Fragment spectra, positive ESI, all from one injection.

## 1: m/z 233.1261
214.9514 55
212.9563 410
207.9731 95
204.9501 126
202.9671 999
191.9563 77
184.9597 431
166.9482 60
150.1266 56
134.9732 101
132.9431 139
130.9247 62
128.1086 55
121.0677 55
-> Ion formula probably C11H18N2NaO2+. Another ion of the same compound would help confirm this. Some main peaks are unassigned, so the spectrum may be mixed. RT = 1.8 min

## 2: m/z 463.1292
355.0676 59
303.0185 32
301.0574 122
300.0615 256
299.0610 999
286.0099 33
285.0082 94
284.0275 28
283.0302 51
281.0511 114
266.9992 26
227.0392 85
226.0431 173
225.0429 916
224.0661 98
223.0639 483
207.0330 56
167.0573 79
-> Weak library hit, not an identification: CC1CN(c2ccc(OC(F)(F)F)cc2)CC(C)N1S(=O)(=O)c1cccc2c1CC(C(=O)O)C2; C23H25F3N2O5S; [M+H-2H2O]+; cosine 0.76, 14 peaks. No confident formula. RT = 9.1 min

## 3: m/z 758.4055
622.0271 61
589.3055 155
588.2967 300
345.1835 152
344.1813 999
342.1809 72 C19H24N3O3+
268.1632 100
245.1332 129 C19H17+
245.1102 127 C8H15N5O4+•
230.1151 77 C10H12N7+
227.1019 223
217.1366 204
200.1141 77 C7H14N5O2+
199.1075 119 C9H15N2O3+
197.1255 70
171.1022 79
140.0653 81
129.1024 68 C6H13N2O+
-> C37H56N7O10+; most likely C37H55N7O10 as [M+H]+. No structure assigned. Likely class: Carboxylic acids and derivatives. This scan alone may not settle the call. RT = 4.7 min.
Possible structures for C37H55N7O10 [M+H]+ (probability): CC(NC(=O)C(N)C(C)C)C(=O)N1CCCC1C(=O)NC(Cc1ccccc1)C(=O)N1CCCC1C(=O)NC(CCC(=O)O)C(=O)NC(C(=O)O)C(C)C (in silico): 0.18; other: 0.82

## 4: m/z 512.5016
512.5074 442 C32H66NO3+ precursor
371.7912 29
311.3072 48
309.0968 38
284.2665 123
283.2637 999 C18H35O2+
283.1243 63
275.2743 57
274.2695 68
257.2691 225
256.2636 850 C16H34NO+
255.2343 54
242.1195 34
228.2301 48 C14H30NO+
131.0631 34
109.0814 29
102.0969 43
95.0900 30
-> Composition C32H66NO3+; not identified further. This scan alone may not settle the call. RT = 9.4 min

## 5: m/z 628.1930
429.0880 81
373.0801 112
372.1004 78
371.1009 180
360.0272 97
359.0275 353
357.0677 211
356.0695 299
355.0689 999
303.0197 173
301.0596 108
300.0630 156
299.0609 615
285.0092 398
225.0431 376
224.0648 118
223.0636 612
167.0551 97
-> Likely siloxane background ion. RT = 10.1 min

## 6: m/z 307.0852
307.0853 926 C13H15N4O3S+ precursor
242.1138 103
241.1091 999 C13H13N4O+ loss of H2O2S
213.1151 498
206.0402 135 C11H10O2S+•
205.0499 143
204.0443 840 C6H10N3O3S+
186.0356 232 C11H8NS+
184.0070 808
148.0516 573 C9H8O2+•
136.0405 456
125.0611 95
124.0879 667
123.0804 481 C8H11O+
120.0459 431
108.0456 114
96.0697 136
95.0624 162
-> [M+H]+ of C13H14N4O3S, probably Cc1cc(C)nc(NS(=O)(=O)c2ccc(NC=O)cc2)n1. Likely class: Benzene and substituted derivatives. RT = 4.8 min.
Possible structures for C13H14N4O3S [M+H]+ (probability): Cc1cc(C)nc(NS(=O)(=O)c2ccc(NC=O)cc2)n1: 0.71; other: 0.29

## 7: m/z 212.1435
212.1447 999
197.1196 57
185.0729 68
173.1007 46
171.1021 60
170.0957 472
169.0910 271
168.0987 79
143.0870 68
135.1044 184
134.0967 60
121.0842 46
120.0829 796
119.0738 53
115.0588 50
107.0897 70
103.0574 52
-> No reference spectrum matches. No confident formula. Mass differences fit C3H6 to 170.0957. Small ions: 170.0957 C12H12N+, 134.0967 C9H12N+. RT = 8.8 min

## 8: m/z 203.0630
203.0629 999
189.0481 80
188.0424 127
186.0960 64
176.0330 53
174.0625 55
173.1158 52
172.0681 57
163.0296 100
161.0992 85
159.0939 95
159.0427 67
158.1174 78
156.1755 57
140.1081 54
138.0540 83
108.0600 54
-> Composition C11H11N2S+; not identified further. This scan alone may not settle the call. RT = 10.2 min

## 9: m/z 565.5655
352.1615 40
328.3368 38
327.3384 142
311.3112 255
310.3104 843 C20H40NO+
309.3219 342
300.3117 38
299.3047 266 C18H39N2O+
284.2937 47 C18H38NO+
283.2812 181
282.2792 999 C18H36NO+
282.2377 38
281.2940 218 C18H37N2+
231.0917 25
215.1800 39
183.1051 32
152.0653 25
135.0840 27
-> Likely N-[2-(hexadecanoylamino)ethyl]octadecanamide, CCCCCCCCCCCCCCCCCC(=O)NCCNC(=O)CCCCCCCCCCCCCCC or a close isomer (C36H72N2O2, [M+H]+). Likely class: Fatty Acyls. RT = 9.2 min.
Possible structures for C36H72N2O2 [M+H]+ (probability): N-[2-(hexadecanoylamino)ethyl]octadecanamide, CCCCCCCCCCCCCCCCCC(=O)NCCNC(=O)CCCCCCCCCCCCCCC: 0.73; other: 0.27

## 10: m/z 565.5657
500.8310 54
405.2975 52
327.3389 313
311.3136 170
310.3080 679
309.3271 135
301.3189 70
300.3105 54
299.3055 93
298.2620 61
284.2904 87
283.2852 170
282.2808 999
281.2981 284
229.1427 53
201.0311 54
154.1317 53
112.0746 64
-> Composition C36H73N2O2+; not identified further. This scan alone may not settle the call. RT = 8.8 min

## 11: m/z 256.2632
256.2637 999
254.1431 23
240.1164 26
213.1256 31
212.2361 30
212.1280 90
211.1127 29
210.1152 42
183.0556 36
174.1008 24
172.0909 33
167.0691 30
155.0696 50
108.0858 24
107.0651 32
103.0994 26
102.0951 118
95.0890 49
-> Ion formula probably C16H34NO+. This scan alone may not settle the call. RT = 10.1 min

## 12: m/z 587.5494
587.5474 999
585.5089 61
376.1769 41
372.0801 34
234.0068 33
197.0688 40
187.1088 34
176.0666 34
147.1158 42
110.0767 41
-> Ion formula probably C36H72N2NaO2+. Another ion of the same compound would help confirm this. RT = 10.0 min

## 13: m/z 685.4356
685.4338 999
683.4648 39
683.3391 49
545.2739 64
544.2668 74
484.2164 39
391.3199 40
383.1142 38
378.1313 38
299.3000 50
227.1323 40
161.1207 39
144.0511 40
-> Composition C42H63NaO4P+; not identified further. Another ion of the same compound would help confirm this. RT = 10.0 min

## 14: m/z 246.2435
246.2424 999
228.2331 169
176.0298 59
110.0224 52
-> Composition C14H32NO2+; not identified further. This scan alone may not settle the call. RT = 5.6 min

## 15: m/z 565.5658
563.3806 60
519.2204 60
328.3400 120
327.3253 156 C21H43O2+
311.3131 270
311.2736 54
310.3095 895 C20H40NO+
309.3222 164
299.3051 276 C18H39N2O+
293.2157 68
284.2856 62
283.2773 250
282.2788 999 C18H36NO+
281.2969 187
280.2762 54
275.1268 53
252.1642 59
176.0621 91
-> Likely N-[2-(hexadecanoylamino)ethyl]octadecanamide, CCCCCCCCCCCCCCCCCC(=O)NCCNC(=O)CCCCCCCCCCCCCCC or a close isomer (C36H72N2O2, [M+H]+). Likely class: Fatty Acyls. This scan alone may not settle the call. RT = 10.3 min.
Possible structures for C36H72N2O2 [M+H]+ (probability): N-[2-(hexadecanoylamino)ethyl]octadecanamide, CCCCCCCCCCCCCCCCCC(=O)NCCNC(=O)CCCCCCCCCCCCCCC: 0.73; other: 0.27

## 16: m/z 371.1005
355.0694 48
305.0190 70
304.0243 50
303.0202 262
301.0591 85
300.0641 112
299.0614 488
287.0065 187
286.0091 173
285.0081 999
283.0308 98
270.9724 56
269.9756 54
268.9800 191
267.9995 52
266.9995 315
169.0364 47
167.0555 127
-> Likely siloxane background ion. RT = 9.7 min

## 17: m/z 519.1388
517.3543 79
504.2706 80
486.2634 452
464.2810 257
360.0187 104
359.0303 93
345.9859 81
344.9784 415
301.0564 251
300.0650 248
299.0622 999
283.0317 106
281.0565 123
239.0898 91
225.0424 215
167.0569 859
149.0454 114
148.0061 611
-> Likely siloxane background ion. This scan alone may not settle the call. RT = 9.7 min

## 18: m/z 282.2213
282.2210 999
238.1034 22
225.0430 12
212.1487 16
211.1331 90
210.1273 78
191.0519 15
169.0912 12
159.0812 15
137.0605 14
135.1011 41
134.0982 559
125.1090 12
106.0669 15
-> Composition C20H28N+; not identified further. This scan alone may not settle the call. RT = 9.8 min

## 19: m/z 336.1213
336.1191 999 C18H19NNaO4+ precursor
309.0905 46
308.0884 122 C16H15NNaO4+ loss of C2H4
169.0783 45
166.9940 42
165.0886 43 C8H14NaO2+
-> [M+Na]+ of C18H19NO4, probably Coumarin 314, CCOC(=O)c1cc2cc3c4c(c2oc1=O)CCCN4CCC3. Another ion of the same compound would help confirm this. RT = 7.8 min

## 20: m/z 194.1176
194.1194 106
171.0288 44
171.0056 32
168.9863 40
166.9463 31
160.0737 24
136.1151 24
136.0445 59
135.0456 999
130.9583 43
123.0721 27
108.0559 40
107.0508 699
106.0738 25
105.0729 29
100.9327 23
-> Ion formula probably C11H16NO2+. This scan alone may not settle the call. Some main peaks are unassigned, so the spectrum may be mixed. RT = 1.2 min

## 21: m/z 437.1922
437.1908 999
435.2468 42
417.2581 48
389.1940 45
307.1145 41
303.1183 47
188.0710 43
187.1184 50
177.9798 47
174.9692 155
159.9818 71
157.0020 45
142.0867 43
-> Ion formula probably C24H30NaO6+. Another ion of the same compound would help confirm this. RT = 7.6 min

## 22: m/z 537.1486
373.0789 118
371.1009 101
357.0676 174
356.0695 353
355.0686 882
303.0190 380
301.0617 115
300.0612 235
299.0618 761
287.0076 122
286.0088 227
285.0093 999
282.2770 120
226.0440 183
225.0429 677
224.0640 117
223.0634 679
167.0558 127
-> Likely siloxane background ion. RT = 9.6 min

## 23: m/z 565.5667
563.1268 80
562.1273 28
519.2858 26
327.3351 193 C20H43N2O+
311.3152 321
310.8650 30
310.3104 999 C20H40NO+
310.2580 30
310.1260 23
309.3251 133 C20H41N2+
300.3117 34
299.3042 186 C18H39N2O+
283.2802 159
282.2782 985 C18H36NO+
281.2956 212 C18H37N2+
225.0497 23
148.0069 30
124.0865 38
-> Likely N-[2-(hexadecanoylamino)ethyl]octadecanamide, CCCCCCCCCCCCCCCCCC(=O)NCCNC(=O)CCCCCCCCCCCCCCC or a close isomer (C36H72N2O2, [M+H]+). Likely class: Fatty Acyls. RT = 9.7 min.
Possible structures for C36H72N2O2 [M+H]+ (probability): N-[2-(hexadecanoylamino)ethyl]octadecanamide, CCCCCCCCCCCCCCCCCC(=O)NCCNC(=O)CCCCCCCCCCCCCCC: 0.73; other: 0.27

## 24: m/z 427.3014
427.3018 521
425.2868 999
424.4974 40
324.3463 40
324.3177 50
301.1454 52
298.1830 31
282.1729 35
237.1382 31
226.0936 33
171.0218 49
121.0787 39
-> Ion formula probably C22H44NaO6+. RT = 9.6 min

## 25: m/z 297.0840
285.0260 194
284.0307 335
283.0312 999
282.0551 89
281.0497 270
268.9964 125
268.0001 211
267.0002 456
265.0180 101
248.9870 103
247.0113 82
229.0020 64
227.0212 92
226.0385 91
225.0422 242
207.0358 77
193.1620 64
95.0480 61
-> Ion formula probably C14H14N2NaO4+. Another ion of the same compound would help confirm this. Some main peaks are unassigned, so the spectrum may be mixed. RT = 7.9 min

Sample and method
MS platform: maXis
Run type: blank
Method: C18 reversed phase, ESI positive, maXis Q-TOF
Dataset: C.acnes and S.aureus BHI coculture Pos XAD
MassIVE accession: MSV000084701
